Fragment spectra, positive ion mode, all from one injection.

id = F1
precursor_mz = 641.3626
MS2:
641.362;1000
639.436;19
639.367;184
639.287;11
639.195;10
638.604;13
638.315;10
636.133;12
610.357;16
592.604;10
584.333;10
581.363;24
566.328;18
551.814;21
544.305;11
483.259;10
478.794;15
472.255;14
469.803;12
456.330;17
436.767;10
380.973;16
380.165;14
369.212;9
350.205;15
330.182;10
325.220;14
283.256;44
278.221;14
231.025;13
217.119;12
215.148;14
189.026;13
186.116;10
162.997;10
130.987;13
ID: Composition C32H58KO10+; not identified further. Another ion of the same compound would help confirm this. It comes off at 836 s.

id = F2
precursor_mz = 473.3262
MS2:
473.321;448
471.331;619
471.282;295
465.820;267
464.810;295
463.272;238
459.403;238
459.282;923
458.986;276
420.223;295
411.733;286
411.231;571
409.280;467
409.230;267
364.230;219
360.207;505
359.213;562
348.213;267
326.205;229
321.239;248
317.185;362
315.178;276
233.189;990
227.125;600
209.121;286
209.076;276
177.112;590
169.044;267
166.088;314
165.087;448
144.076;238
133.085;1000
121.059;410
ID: Best ion formula, uncertain: C29H45O5+. A better scan would help confirm this. Some main peaks are unassigned, so the spectrum may be mixed. It comes off at 841 s.

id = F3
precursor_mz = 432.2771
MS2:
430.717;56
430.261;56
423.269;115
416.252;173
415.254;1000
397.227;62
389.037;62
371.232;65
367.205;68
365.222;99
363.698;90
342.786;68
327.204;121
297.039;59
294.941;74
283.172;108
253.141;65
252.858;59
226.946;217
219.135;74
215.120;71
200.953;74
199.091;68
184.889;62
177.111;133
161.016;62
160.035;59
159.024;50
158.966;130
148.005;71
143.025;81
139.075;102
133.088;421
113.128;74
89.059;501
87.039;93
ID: Composition C18H42NO10+; not identified further. A better scan would help confirm this. Confidence 0.91. It comes off at 843 s.
Assigned peaks: 415.254 C18H39O10+ loss of NH3; 283.172 C12H27O7+ loss of C6H15NO3; 139.075 C8H11O2+; 89.059 C4H9O2+

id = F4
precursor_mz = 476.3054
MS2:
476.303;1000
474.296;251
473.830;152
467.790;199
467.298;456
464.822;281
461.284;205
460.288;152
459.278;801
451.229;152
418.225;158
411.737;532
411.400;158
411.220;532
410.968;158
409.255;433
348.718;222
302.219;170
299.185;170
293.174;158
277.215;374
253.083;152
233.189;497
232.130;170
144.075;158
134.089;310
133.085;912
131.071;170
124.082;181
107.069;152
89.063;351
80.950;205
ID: Best ion formula, uncertain: C20H46NO11+. A better scan would help confirm this. Some main peaks are unassigned, so the spectrum may be mixed. It comes off at 834 s.

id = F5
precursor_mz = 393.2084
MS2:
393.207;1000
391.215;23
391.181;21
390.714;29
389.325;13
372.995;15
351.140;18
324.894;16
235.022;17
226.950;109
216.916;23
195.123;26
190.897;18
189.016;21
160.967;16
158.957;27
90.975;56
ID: Composition C16H34NaO9+; not identified further. Another ion of the same compound would help confirm this. It comes off at 829 s.

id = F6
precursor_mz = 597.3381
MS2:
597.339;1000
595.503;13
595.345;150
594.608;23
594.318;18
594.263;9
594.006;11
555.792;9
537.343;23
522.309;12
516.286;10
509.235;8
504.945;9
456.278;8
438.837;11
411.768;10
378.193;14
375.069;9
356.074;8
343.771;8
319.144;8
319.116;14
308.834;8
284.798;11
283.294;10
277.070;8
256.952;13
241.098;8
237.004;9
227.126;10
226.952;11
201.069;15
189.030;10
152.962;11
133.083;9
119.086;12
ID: Composition C30H54KO9+; not identified further. Another ion of the same compound would help confirm this. It comes off at 838 s.

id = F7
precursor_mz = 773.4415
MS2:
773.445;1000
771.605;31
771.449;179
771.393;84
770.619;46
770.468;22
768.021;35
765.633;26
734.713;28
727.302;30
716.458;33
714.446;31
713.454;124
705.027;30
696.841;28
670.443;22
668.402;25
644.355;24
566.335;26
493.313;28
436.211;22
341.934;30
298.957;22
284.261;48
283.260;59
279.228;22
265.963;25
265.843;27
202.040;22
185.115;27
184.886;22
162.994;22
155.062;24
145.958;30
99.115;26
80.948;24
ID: Best ion formula, uncertain: C41H66NaO12+. A better scan would help confirm this. It comes off at 830 s.

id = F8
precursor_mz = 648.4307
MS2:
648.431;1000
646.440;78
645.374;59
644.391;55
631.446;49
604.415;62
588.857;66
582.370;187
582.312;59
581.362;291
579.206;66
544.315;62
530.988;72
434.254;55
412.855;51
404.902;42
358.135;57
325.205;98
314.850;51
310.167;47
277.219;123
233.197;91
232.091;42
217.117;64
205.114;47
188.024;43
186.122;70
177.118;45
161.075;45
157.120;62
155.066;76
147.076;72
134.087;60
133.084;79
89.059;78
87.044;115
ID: Best ion formula, uncertain: C33H62NO11+. This spectrum alone may not be enough to confirm it. It comes off at 845 s.

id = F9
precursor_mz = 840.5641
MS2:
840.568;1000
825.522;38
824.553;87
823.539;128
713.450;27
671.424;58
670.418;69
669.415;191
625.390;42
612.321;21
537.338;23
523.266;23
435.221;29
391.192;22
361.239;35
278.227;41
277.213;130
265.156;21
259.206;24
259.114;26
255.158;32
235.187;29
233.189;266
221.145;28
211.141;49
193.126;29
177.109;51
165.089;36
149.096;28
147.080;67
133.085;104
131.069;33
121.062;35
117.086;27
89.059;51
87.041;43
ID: [M+NH4]+ of C42H78O15; a weak lead is Triton X-100.14, CC(C)(C)CC(C)(C)c1ccc(OCCOCCOCCOCCOCCOCCOCCOCCOCCOCCOCCOCCOCCOCCO)cc1 or something close to it. A better scan would help confirm this. Confidence 0.51. It comes off at 831 s.
Structure candidates for C42H78O15 [M+NH4]+, most likely first: 31% Triton X-100.14, CC(C)(C)CC(C)(C)c1ccc(OCCOCCOCCOCCOCCOCCOCCOCCOCCOCCOCCOCCOCCOCCO)cc1; 10% CCCCCCCCc1ccc(OCCOCCOCCOCCOCCOCCOCCOCCOCCOCCOCCOCCOCCOCCO)cc1; 59% none of these
Assigned peaks: 840.568 precursor; 823.539 C42H79O15+ loss of NH3; 671.424 C32H63O14+ loss of C10H19NO; 612.321 C27H50NO14+; 435.221 C20H35O10+; 277.213 C18H29O2+; 265.156 C19H21O+; 259.206 C18H27O+; 255.158 C14H23O4+; 235.187 C12H27O4+; 149.096 C10H13O+; 147.080 C10H11O+; 133.085 C6H13O3+; 131.069 C6H11O3+; 89.059 C4H9O2+

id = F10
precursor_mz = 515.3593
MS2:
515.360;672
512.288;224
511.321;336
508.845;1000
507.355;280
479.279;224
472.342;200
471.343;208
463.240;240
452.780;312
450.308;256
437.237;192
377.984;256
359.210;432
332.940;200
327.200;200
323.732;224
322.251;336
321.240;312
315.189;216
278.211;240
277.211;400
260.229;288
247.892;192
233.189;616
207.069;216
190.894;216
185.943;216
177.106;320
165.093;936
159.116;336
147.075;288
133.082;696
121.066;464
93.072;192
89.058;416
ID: Best ion formula, uncertain: C28H51O8+. A better scan would help confirm this. Some main peaks are unassigned, so the spectrum may be mixed. It comes off at 828 s.

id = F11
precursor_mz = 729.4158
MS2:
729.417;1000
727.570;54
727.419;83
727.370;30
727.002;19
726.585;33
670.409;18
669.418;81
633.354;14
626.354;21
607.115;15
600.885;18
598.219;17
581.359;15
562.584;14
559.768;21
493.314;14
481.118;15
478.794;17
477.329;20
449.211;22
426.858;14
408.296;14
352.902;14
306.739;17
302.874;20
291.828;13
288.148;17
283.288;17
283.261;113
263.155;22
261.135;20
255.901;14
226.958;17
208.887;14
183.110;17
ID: Composition C36H66KO12+; not identified further. Another ion of the same compound would help confirm this. It comes off at 827 s.

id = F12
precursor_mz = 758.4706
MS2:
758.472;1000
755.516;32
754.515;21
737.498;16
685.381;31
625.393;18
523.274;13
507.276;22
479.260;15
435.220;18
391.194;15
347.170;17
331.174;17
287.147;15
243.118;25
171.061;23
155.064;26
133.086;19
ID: Composition C32H72NO18+; not identified further. Another ion of the same compound would help confirm this. It comes off at 836 s.

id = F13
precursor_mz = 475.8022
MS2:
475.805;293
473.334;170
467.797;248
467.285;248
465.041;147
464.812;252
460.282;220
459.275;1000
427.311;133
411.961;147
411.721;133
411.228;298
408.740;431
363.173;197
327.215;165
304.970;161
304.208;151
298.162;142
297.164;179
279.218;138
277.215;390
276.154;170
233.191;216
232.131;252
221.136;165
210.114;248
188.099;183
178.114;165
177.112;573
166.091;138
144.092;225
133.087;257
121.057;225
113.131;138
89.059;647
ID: Small ions: 113.131 C8H17+, 89.059 C4H9O2+. Possible markers: 89.059 (polyethylene glycol unit). It comes off at 843 s.

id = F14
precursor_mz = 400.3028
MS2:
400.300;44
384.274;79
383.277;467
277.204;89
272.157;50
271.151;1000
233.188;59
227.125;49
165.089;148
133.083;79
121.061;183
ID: [M+NH4]+ of C22H38O5; best candidate, uncertain: Triton X-45(n=4), CC(C)(C)CC(C)(C)c1ccc(OCCOCCOCCOCCO)cc1. A better scan would help confirm this. Confidence 0.52. It comes off at 836 s.
Structure candidates for C22H38O5 [M+NH4]+, most likely first: 52% Triton X-45(n=4), CC(C)(C)CC(C)(C)c1ccc(OCCOCCOCCOCCO)cc1; 48% none of these
Assigned peaks: 400.300 precursor; 384.274 C21H38NO5+ loss of CH4; 383.277 C22H39O5+ loss of NH3; 271.151 C14H23O5+ loss of C8H19N; 227.125 C12H19O4+ loss of C10H23NO

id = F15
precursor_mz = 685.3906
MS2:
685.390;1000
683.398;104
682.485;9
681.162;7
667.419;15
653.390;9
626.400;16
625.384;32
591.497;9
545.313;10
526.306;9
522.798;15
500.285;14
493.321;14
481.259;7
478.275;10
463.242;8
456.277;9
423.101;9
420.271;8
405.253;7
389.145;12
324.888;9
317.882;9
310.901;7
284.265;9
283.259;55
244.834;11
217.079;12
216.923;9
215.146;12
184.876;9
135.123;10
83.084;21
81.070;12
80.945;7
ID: Composition C34H62KO11+; not identified further. Another ion of the same compound would help confirm this. It comes off at 838 s.

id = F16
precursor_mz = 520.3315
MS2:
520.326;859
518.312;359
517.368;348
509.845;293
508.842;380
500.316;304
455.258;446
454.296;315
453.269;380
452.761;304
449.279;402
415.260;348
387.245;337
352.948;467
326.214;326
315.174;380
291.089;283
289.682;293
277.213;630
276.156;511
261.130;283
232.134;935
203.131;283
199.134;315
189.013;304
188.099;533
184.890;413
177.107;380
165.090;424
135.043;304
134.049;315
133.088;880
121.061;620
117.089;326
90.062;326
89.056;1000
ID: Best ion formula, uncertain: C22H50NO12+. A better scan would help confirm this. It comes off at 843 s.

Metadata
Mass spectrometer: maXis 4G
Sample metadata: run type: blank
Study: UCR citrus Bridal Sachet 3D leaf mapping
